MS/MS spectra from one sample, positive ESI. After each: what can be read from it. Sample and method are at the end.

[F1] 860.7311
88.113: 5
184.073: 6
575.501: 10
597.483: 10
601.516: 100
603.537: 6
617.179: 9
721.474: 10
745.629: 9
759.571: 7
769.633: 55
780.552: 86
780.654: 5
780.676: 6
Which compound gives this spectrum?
Tentative composition C53H98NO7+. Retention time: 579 s.

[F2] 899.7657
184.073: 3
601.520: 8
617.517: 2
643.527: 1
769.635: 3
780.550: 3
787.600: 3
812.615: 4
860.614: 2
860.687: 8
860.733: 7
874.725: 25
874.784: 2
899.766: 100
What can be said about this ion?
Tentative composition C57H103O7+. Another ion of the same compound would help confirm this. Retention time: 580 s.

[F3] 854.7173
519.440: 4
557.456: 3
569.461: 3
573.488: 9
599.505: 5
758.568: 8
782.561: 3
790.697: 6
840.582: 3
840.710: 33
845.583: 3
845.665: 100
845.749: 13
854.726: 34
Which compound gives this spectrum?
The ion is C54H96NO6+. This scan alone may not settle the call. Some main peaks are unassigned, so the spectrum may be mixed. Retention time: 583 s.

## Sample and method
Organism: Mus musculus
Sample: treatment: maternal Mediterranean diet plus BPA; time: 10 months; material: plasma
Dataset: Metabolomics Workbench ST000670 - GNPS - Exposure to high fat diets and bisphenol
